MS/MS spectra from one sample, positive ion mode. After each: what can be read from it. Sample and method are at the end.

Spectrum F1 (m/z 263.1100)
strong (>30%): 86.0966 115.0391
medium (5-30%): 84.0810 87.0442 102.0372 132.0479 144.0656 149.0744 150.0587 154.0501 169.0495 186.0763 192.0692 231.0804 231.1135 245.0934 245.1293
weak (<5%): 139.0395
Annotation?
Low-mass fragments fit 154.0501 C7H8NO3+, 144.0656 C6H10NO3+, 87.0442 C4H7O2+, 86.0966 C5H12N+, 84.0810 C5H10N+. Commonly read as 86.0966 (leucine or isoleucine immonium), though other structures fit. No confident formula. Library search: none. RT = 2.6 min

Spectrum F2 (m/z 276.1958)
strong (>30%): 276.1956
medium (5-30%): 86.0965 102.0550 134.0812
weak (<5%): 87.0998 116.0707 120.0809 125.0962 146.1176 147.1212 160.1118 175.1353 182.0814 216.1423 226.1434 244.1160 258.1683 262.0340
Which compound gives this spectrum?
Best ion formula, uncertain: C17H26NO2+. RT = 4.0 min

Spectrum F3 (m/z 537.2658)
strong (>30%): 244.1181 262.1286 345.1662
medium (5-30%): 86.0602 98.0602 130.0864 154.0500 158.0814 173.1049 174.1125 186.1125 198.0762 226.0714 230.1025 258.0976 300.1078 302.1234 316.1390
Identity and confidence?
Ranked ion formulas (unconfirmed): C23H41N2O12+, score 0.66. Under C23H41N2O12+: main product ions: 345.1662 C15H25N2O7+, 316.1390 C14H22NO7+, 302.1234 C13H20NO7+, 300.1078 C13H18NO7+, 262.1286 C11H20NO6+, 258.0976 C11H16NO6+, 244.1181 C11H18NO5+, 230.1025 C10H16NO5+, 226.0714 C10H12NO5+, 198.0762 C9H12NO4+, 186.1125 C9H16NO3+, 174.1125 C8H16NO3+, 158.0814 C7H12NO3+, 154.0500 C7H8NO3+, 130.0864 C6H12NO2+, 98.0602 C5H8NO+, 86.0602 C4H8NO+. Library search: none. RT = 3.7 min

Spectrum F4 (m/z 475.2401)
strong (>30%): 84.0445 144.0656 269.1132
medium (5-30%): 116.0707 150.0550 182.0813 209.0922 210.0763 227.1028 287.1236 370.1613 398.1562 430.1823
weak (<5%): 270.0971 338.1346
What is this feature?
Neutral losses: C2H7N to 430.1823. Low-mass fragments fit 144.0656 C6H10NO3+, 116.0707 C5H10NO2+, 84.0445 C4H6NO+. Commonly read as 84.0445 (glutamate or glutamine fragment), though other structures fit. Ranked ion formulas (unconfirmed): C20H35N4O9+, score 0.45. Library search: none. RT = 3.7 min

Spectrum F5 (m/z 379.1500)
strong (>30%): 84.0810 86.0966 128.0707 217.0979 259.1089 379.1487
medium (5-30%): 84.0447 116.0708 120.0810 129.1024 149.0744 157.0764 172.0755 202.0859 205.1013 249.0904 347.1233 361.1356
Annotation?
Best ion formula, uncertain: C18H23N2O7+. RT = 3.8 min.
Fragment ions: 84.0447 = C4H6NO+; 84.0810 = C5H10N+; 86.0966 = C5H12N+; 116.0708 = C5H10NO2+; 120.0810 = C8H10N+; 128.0707 = C6H10NO2+; 129.1024 = C6H13N2O+; 157.0764 = C10H9N2+; 172.0755 = C11H10NO+; 202.0859 = C12H12NO2+; 205.1013 = C16H13+; 217.0979 = C12H13N2O2+; 249.0904 = C17H13O2+; 259.1089 = C14H15N2O3+; 347.1233 = C17H19N2O6+ (CH4O lost); 379.1487 = C18H23N2O7+ (precursor)

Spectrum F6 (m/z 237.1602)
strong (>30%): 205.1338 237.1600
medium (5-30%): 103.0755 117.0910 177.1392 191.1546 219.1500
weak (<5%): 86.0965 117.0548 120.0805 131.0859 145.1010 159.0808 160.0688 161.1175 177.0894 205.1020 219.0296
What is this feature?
C13H21N2O2+; most likely C13H20N2O2 as [M+H]+. No structure assigned. This scan alone may not settle the call. RT = 3.9 min.
Fragment ions: 103.0755 = C5H11O2+; 117.0910 = C6H13O2+; 177.1392 = C11H17N2+ (C2H4O2 lost); 191.1546 = C12H19N2+ (CH2O2 lost); 205.1338 = C12H17N2O+ (CH4O lost); 219.1500 = C13H19N2O+ (H2O lost); 237.1600 = C13H21N2O2+ (precursor)

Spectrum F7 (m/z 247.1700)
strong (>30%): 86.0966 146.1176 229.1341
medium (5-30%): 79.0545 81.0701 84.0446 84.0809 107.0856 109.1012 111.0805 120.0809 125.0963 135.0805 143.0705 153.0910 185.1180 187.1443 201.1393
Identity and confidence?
Low-mass fragments fit 153.0910 C9H13O2+, 135.0805 C9H11O+, 125.0963 C8H13O+, 111.0805 C7H11O+, 109.1012 C8H13+, 107.0856 C8H11+, 86.0966 C5H12N+, 84.0809 C5H10N+, 81.0701 C6H9+, 79.0545 C6H7+. Commonly read as 86.0966 (leucine or isoleucine immonium), though other structures fit. No confident formula. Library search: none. RT = 3.6 min

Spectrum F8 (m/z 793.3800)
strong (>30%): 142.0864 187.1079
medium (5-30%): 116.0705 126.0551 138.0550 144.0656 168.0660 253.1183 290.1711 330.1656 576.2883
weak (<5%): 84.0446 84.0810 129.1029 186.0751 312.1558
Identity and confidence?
C33H57N6O16+; most likely C33H56N6O16 as [M+H]+. No structure assigned. RT = 3.2 min.
Fragment ions: 84.0446 = C4H6NO+; 84.0810 = C5H10N+; 116.0705 = C5H10NO2+; 126.0551 = C6H8NO2+; 129.1029 = C6H13N2O+; 138.0550 = C7H8NO2+; 142.0864 = C7H12NO2+; 144.0656 = C6H10NO3+; 168.0660 = C8H10NO3+; 187.1079 = C8H15N2O3+; 253.1183 = C12H17N2O4+; 290.1711 = C12H24N3O5+; 330.1656 = C14H24N3O6+
Ranked candidates for C33H56N6O16 [M+H]+: COC(=O)C(N)CCCC(NC(=O)CCC(NC(=O)C(C)NC(=O)C(C)OC1C(O)C(CO)OC(OC)C1NC(C)=O)C(=O)OC)C(=O)NC(C)C(=O)OC (in silico), p=11%; other, p=89%

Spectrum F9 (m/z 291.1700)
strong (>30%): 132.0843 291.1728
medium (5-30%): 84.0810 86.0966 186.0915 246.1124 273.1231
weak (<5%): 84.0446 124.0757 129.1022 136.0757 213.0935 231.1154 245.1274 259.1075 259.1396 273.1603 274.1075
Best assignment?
Neutral losses: C2H7N to 246.1124. Low-mass fragments fit 129.1022 C6H13N2O+, 124.0757 C7H10NO+, 86.0966 C5H12N+, 84.0810 C5H10N+. Commonly read as 86.0966 (leucine or isoleucine immonium), 84.0810 (lysine or pipecolate immonium), though other structures fit. No confident formula. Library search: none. RT = 3.6 min

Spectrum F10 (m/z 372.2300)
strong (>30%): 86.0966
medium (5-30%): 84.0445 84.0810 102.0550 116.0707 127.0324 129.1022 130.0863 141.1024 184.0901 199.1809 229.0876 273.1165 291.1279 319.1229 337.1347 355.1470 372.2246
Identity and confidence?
Low-mass fragments fit 141.1024 C7H13N2O+, 130.0863 C6H12NO2+, 129.1022 C6H13N2O+, 116.0707 C5H10NO2+, 102.0550 C4H8NO2+, 86.0966 C5H12N+, 84.0810 C5H10N+, 84.0445 C4H6NO+. Commonly read as 86.0966 (leucine or isoleucine immonium), though other structures fit. No confident formula. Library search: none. RT = 3.9 min

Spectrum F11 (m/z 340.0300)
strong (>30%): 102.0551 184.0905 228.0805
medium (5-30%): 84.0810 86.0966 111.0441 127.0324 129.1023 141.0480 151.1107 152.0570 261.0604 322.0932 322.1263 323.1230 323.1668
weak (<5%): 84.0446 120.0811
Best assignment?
Low-mass fragments fit 129.1023 C6H13N2O+, 111.0441 C6H7O2+, 102.0551 C4H8NO2+, 86.0966 C5H12N+, 84.0810 C5H10N+. No confident formula. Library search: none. RT = 2.7 min

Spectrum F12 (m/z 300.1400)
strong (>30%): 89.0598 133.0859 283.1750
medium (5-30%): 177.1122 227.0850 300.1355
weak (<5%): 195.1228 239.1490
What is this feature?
Low-mass fragments fit 133.0859 C6H13O3+, 89.0598 C4H9O2+. Commonly read as 133.0859 (polyethylene glycol unit), 89.0598 (polyethylene glycol unit), though other structures fit. No confident formula. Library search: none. RT = 2.8 min

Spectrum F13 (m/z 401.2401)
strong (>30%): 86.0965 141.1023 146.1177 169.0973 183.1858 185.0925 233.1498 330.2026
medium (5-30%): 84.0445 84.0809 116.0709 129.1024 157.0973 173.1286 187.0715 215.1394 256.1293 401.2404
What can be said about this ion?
C18H33N4O6+; most likely C18H32N4O6 as [M+H]+. No structure assigned. RT = 4.2 min.
Fragment ions: 84.0445 = C4H6NO+; 84.0809 = C5H10N+; 86.0965 = C5H12N+; 116.0709 = C5H10NO2+; 129.1024 = C6H13N2O+; 141.1023 = C7H13N2O+; 146.1177 = C7H16NO2+; 157.0973 = C7H13N2O2+; 169.0973 = C8H13N2O2+; 173.1286 = C8H17N2O2+; 183.1858 = C11H23N2+; 185.0925 = C8H13N2O3+; 187.0715 = C7H11N2O4+; 215.1394 = C10H19N2O3+; 233.1498 = C10H21N2O4+; 256.1293 = C11H18N3O4+; 330.2026 = C15H28N3O5+ (C3H5NO lost); 401.2404 = C18H33N4O6+ (precursor)

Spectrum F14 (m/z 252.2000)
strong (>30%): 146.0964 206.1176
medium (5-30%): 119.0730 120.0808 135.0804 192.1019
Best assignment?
No confident formula. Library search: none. RT = 3.2 min

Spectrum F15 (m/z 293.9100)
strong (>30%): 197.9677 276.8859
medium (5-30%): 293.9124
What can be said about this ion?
Best ion formula, uncertain: C8H10Br2NO+. RT = 3.3 min.
Fragment ions: 197.9677 = C8H7BrO+•; 276.8859 = C8H7Br2O+ (NH3 lost); 293.9124 = C8H10Br2NO+ (precursor)

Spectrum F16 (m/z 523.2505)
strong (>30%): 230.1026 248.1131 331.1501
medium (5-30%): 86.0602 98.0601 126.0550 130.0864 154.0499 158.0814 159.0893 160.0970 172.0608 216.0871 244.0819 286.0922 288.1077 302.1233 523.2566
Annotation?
Ranked ion formulas (unconfirmed): C22H39N2O12+, score 0.69. Under C22H39N2O12+: main product ions: 331.1501 C14H23N2O7+, 302.1233 C13H20NO7+, 288.1077 C12H18NO7+, 286.0922 C12H16NO7+, 248.1131 C10H18NO6+, 244.0819 C10H14NO6+, 230.1026 C10H16NO5+, 216.0871 C9H14NO5+, 172.0608 C7H10NO4+, 160.0970 C7H14NO3+, 158.0814 C7H12NO3+, 154.0499 C7H8NO3+, 130.0864 C6H12NO2+, 126.0550 C6H8NO2+, 98.0601 C5H8NO+, 86.0602 C4H8NO+. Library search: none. RT = 3.4 min

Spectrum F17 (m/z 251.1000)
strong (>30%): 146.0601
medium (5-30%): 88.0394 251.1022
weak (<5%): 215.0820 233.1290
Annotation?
C12H15N2O4+; most likely C12H14N2O4 as [M+H]+. No structure assigned. RT = 2.4 min.
Fragment ions: 88.0394 = C3H6NO2+; 146.0601 = C9H8NO+; 215.0820 = C12H11N2O2+ (2 H2O lost); 251.1022 = C12H15N2O4+ (precursor)
Ranked candidates for C12H14N2O4 [M+H]+: 2-acetamido-4-(2-aminophenyl)-4-oxobutanoic acid, CC(=O)NC(CC(=O)c1ccccc1N)C(=O)O, p=13%; other, p=87%

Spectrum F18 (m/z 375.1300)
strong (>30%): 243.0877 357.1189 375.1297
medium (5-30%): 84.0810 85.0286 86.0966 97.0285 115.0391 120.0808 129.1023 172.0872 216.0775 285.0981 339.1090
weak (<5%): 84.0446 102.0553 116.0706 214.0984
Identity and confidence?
C17H19N4O6+; most likely C17H18N4O6 as [M+H]+. No structure assigned. Class: Pteridines and derivatives. RT = 4.0 min.
Fragment ions: 84.0446 = C4H6NO+; 84.0810 = C5H10N+; 85.0286 = C4H5O2+; 86.0966 = C5H12N+; 97.0285 = C5H5O2+; 115.0391 = C5H7O3+; 116.0706 = C5H10NO2+; 120.0808 = C8H10N+; 129.1023 = C6H13N2O+; 172.0872 = C10H10N3+; 216.0775 = C11H10N3O2+; 243.0877 = C12H11N4O2+; 285.0981 = C14H13N4O3+ (C3H6O3 lost); 339.1090 = C17H15N4O4+ (2 H2O lost); 357.1189 = C17H17N4O5+ (H2O lost); 375.1297 = C17H19N4O6+ (precursor)
Ranked candidates for C17H18N4O6 [M+H]+: Vitamin B2 aldehyde, Cc1cc2nc3c(=O)[nH]c(=O)nc-3n(CC(O)C(O)C(O)C=O)c2cc1C, p=30%; Cc1cc2nc3c(=O)[nH]c(=O)nc-3n(CC3OC(O)C(O)C3O)c2cc1C, p=14%; other, p=56%

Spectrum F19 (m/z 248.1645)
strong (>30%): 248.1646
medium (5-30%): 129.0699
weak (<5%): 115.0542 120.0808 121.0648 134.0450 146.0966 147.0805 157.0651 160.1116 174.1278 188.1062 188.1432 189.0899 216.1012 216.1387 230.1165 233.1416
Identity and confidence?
C15H22NO2+; most likely C15H21NO2 as [M+H]+. No structure assigned. RT = 4.1 min.
Fragment ions: 115.0542 = C9H7+; 120.0808 = C8H10N+; 121.0648 = C8H9O+; 129.0699 = C10H9+; 146.0966 = C10H12N+; 147.0805 = C10H11O+; 160.1116 = C11H14N+ (C4H8O2 lost); 174.1278 = C12H16N+ (C3H6O2 lost); 188.1062 = C12H14NO+ (C3H8O lost); 188.1432 = C13H18N+ (C2H4O2 lost); 216.1387 = C14H18NO+ (CH4O lost); 248.1646 = C15H22NO2+ (precursor)

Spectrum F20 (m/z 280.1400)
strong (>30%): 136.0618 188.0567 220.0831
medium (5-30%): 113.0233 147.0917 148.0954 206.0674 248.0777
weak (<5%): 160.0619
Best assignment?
Low-mass fragments fit 147.0917 C9H11N2+, 136.0618 C5H6N5+. Commonly read as 136.0618 (protonated adenine), though other structures fit. No confident formula. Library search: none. RT = 3.2 min

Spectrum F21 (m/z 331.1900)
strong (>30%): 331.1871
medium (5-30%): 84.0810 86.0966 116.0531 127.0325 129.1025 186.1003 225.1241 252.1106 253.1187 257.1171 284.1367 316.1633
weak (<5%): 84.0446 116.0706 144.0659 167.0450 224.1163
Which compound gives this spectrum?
Low-mass fragments fit 129.1025 C6H13N2O+, 116.0706 C5H10NO2+, 86.0966 C5H12N+, 84.0810 C5H10N+, 84.0446 C4H6NO+. Commonly read as 86.0966 (leucine or isoleucine immonium), 84.0810 (lysine or pipecolate immonium), 84.0446 (glutamate or glutamine fragment), though other structures fit. No confident formula. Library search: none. RT = 2.7 min

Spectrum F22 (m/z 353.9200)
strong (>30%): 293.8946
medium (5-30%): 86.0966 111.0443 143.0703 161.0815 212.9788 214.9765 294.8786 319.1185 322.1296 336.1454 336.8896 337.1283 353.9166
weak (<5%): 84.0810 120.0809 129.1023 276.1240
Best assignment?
Low-mass fragments fit 143.0703 C7H11O3+, 111.0443 C6H7O2+, 86.0966 C5H12N+. No confident formula. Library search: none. RT = 4.1 min

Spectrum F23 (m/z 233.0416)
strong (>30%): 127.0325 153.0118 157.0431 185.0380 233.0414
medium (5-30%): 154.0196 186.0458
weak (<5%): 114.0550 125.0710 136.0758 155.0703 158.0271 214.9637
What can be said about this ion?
Neutral losses: CH4S to 185.0380. Ranked ion formulas (unconfirmed): C8H13N2O2S2+, score 0.60. The first would be C8H12N2O2S2 as [M+H]+. Under C8H13N2O2S2+: main product ions: 185.0380 C7H9N2O2S+, 157.0431 C6H9N2OS+, 153.0118 C6H5N2OS+, 136.0758 C8H10NO+, 127.0325 C5H7N2S+. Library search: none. RT = 3.5 min

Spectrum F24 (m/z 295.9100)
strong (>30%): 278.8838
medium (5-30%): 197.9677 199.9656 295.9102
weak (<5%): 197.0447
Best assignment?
Neutral losses: NH3 to 278.8838. No confident formula. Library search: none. RT = 3.3 min

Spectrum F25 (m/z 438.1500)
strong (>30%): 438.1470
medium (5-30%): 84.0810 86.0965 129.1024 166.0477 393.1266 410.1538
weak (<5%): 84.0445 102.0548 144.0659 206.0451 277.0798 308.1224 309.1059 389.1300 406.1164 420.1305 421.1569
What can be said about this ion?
Low-mass fragments fit 144.0659 C6H10NO3+, 129.1024 C6H13N2O+, 102.0548 C4H8NO2+, 86.0965 C5H12N+, 84.0810 C5H10N+, 84.0445 C4H6NO+. Commonly read as 86.0965 (leucine or isoleucine immonium), 84.0810 (lysine or pipecolate immonium), 84.0445 (glutamate or glutamine fragment), though other structures fit. No confident formula. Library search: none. RT = 3.1 min

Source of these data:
Source given for the study: environmental samples
MS platform: Q Exactive
Preparation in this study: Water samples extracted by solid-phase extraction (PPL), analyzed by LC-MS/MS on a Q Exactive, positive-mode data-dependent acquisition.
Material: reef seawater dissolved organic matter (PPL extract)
Extract: solid-phase extraction (PPL)
Setting: coral reef, Moorea
Data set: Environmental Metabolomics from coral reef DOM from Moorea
